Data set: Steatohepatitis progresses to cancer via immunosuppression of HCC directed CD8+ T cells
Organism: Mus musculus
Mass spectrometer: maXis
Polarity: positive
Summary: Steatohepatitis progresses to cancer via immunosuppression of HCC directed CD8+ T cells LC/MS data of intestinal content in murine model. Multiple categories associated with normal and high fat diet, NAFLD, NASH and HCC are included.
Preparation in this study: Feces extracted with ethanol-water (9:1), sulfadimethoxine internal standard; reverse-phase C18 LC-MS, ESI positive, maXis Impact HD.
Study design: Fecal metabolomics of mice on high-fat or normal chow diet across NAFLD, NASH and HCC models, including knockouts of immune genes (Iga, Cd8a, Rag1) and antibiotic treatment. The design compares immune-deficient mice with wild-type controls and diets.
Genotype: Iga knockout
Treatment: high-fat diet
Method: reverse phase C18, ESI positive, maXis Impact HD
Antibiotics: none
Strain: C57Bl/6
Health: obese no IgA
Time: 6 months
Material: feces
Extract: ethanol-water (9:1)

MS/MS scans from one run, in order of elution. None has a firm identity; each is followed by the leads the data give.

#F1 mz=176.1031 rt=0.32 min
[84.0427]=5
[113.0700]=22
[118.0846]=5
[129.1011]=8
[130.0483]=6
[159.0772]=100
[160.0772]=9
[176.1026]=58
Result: C6H14N3O3+; most likely C6H13N3O3 as [M+H]+. No structure assigned. This scan alone may not settle the call.
Ranked candidates for C6H13N3O3 [M+H]+: Citrulline, NC(=O)NCCCC(N)C(=O)O (0.23) | not listed (0.77)
Assigned peaks: 113.0700 C5H9N2O+ | 159.0772 C6H11N2O3+ | 176.1026 C6H14N3O3+ precursor

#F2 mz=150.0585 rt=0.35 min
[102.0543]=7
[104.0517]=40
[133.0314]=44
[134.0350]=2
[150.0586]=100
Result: [M+H]+ of C5H11NO2S, probably Methionine, CSCCC(N)C(=O)O. Class: Carboxylic acids and derivatives. This scan alone may not settle the call.
Ranked candidates for C5H11NO2S [M+H]+: Methionine, CSCCC(N)C(=O)O (0.85) | not listed (0.15)
Assigned peaks: 102.0543 C4H8NO2+ | 133.0314 C5H9O2S+ | 150.0586 C5H12NO2S+ precursor

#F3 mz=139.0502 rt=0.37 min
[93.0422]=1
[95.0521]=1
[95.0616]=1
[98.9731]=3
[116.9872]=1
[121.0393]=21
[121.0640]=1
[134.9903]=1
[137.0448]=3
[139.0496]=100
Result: C6H7N2O2+; most likely C6H6N2O2 as [M+H]+. No structure assigned. This scan alone may not settle the call.
Ranked candidates for C6H6N2O2 [M+H]+: Urocanic acid, O=C(O)C=Cc1cnc[nH]1 (0.32) | not listed (0.68)
Assigned peaks: 121.0393 C6H5N2O+

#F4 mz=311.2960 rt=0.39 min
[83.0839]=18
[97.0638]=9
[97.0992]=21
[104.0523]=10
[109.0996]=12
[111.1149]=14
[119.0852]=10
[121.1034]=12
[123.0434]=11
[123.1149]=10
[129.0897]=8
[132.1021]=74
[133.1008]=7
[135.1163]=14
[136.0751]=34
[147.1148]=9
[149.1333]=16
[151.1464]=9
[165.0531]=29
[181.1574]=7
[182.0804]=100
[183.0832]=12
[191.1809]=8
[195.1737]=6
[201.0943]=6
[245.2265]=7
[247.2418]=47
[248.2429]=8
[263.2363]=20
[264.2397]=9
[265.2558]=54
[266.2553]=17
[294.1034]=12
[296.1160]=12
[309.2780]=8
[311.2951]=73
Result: Ion formula C20H39O2+; adduct and structure open. This scan alone may not settle the call. Some main peaks are unassigned, so the spectrum may be mixed.

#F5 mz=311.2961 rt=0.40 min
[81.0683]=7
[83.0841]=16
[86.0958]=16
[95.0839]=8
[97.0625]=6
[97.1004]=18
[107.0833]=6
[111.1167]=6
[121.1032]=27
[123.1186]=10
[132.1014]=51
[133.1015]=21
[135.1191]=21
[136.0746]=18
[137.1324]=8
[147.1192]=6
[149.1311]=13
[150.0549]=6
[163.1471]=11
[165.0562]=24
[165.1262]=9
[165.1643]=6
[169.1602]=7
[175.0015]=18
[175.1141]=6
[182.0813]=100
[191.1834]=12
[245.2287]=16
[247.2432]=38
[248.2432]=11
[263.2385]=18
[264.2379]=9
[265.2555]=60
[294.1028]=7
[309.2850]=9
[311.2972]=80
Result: Fragments with one fitting formula: 165.1643 C12H21+, 137.1324 C10H17+, 111.1167 C8H15+, 97.1004 C7H13+, 86.0958 C5H12N+. Often a marker: 86.0958 (leucine or isoleucine immonium); isomers are possible.

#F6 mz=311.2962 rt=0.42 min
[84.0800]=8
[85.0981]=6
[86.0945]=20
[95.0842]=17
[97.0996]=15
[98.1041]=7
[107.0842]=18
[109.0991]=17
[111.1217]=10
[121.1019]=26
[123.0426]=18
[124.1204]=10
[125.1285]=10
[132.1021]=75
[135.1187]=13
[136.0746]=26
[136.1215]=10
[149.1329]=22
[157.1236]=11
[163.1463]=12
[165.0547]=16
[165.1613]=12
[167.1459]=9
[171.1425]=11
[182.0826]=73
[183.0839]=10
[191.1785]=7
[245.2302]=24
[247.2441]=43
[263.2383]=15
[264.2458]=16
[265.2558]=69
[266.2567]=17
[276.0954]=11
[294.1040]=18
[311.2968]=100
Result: Fragments with one fitting formula: 84.0800 C5H10N+.

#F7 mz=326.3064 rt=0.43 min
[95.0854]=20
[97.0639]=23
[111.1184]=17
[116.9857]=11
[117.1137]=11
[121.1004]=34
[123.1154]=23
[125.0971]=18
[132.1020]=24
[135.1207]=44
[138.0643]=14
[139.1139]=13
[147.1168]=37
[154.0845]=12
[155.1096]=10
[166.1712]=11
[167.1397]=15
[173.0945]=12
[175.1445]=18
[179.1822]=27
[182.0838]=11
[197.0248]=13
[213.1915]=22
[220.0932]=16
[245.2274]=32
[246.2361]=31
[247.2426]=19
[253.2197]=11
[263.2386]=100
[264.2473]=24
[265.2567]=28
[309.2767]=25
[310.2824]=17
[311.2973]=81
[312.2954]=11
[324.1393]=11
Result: Ion formula C20H40NO2+; adduct and structure open. This scan alone may not settle the call.

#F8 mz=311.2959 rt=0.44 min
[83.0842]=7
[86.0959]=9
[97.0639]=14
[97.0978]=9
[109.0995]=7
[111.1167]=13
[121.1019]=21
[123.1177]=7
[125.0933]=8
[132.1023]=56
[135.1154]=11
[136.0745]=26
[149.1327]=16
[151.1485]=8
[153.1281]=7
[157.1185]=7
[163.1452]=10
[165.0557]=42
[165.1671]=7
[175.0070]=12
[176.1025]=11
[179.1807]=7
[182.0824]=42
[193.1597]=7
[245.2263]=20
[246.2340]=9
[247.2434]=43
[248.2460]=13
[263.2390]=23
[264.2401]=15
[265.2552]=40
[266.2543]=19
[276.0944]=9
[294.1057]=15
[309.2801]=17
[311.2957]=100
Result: Fragments with one fitting formula: 153.1281 C10H17O+, 151.1485 C11H19+, 123.1177 C9H15+, 111.1167 C8H15+, 86.0959 C5H12N+. Often a marker: 86.0959 (leucine or isoleucine immonium); isomers are possible.

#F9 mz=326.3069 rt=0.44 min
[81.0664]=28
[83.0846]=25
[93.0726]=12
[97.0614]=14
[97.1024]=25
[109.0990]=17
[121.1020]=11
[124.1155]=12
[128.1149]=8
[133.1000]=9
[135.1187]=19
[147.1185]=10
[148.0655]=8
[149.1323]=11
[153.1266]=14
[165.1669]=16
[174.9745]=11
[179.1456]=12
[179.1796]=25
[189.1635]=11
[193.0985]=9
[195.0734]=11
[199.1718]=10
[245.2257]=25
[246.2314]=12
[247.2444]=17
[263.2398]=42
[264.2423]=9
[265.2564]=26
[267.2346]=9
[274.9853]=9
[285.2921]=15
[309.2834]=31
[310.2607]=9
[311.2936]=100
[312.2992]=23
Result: Ion formula C20H40NO2+; adduct and structure open. This scan alone may not settle the call.

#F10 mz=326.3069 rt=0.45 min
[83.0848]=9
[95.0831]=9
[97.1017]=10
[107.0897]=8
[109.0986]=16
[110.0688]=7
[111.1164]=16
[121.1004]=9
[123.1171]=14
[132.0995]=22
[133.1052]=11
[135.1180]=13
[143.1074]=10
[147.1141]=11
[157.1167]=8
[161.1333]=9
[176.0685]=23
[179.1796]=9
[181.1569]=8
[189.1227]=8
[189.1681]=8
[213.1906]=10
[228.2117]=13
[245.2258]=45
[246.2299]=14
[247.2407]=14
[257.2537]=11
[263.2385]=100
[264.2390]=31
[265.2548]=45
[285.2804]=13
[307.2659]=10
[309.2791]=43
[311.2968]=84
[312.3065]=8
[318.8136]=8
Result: Ion formula C20H40NO2+; adduct and structure open. This scan alone may not settle the call.

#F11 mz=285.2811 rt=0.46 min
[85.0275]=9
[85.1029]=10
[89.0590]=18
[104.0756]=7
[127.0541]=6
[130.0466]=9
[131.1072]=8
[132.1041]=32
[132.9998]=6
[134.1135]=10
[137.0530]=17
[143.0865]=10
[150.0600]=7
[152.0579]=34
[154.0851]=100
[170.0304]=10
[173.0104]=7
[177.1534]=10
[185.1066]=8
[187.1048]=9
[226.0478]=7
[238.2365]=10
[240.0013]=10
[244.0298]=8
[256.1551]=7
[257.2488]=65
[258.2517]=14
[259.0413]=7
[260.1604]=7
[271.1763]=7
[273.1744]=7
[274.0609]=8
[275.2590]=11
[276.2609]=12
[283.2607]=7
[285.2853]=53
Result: Losses from the precursor: C2H4 to 257.2488. Fragments with one fitting formula: 131.1072 C7H15O2+.

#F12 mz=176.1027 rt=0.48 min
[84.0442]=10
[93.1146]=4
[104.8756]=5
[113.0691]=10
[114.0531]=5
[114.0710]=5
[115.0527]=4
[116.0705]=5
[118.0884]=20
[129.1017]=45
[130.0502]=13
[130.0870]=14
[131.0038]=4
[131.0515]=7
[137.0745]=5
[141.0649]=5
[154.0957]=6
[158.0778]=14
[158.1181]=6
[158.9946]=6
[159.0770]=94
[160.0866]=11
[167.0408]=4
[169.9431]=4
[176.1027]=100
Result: C6H14N3O3+; most likely C6H13N3O3 as [M+H]+. No structure assigned. This scan alone may not settle the call.
Ranked candidates for C6H13N3O3 [M+H]+: Citrulline, NC(=O)NCCCC(N)C(=O)O (0.21) | N-(2-aminoethoxy)-3-formamidopropanamide, NCCONC(=O)CCNC=O (0.06) | not listed (0.73)
Assigned peaks: 84.0442 C4H6NO+ | 116.0705 C5H10NO2+ | 130.0502 C5H8NO3+ | 141.0649 C6H9N2O2+ | 159.0770 C6H11N2O3+ | 176.1027 C6H14N3O3+ precursor

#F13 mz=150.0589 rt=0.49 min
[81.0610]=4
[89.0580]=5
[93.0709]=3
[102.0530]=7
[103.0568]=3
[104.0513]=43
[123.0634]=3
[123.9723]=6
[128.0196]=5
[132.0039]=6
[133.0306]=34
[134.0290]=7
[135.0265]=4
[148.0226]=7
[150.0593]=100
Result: Ion formula C5H12NO2S+; adduct and structure open. This scan alone may not settle the call.

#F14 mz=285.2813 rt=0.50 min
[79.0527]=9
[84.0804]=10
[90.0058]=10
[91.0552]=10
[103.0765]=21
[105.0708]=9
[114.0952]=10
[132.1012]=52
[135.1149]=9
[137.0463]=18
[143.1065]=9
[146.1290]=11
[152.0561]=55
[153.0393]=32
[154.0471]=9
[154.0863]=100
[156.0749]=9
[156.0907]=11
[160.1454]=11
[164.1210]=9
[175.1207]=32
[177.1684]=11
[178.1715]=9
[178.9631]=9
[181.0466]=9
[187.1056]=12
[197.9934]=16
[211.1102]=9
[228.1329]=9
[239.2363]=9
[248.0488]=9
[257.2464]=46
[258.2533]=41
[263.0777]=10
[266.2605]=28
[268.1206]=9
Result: Fragments with one fitting formula: 103.0765 C5H11O2+, 84.0804 C5H10N+.

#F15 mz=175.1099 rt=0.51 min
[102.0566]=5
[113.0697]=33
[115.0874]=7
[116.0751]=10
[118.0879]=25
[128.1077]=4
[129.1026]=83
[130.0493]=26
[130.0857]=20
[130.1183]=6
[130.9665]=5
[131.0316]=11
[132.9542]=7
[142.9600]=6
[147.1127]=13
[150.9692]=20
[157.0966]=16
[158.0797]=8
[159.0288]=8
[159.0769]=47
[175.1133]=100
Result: Fragments with one fitting formula: 129.1026 C6H13N2O+, 115.0874 C5H11N2O+.
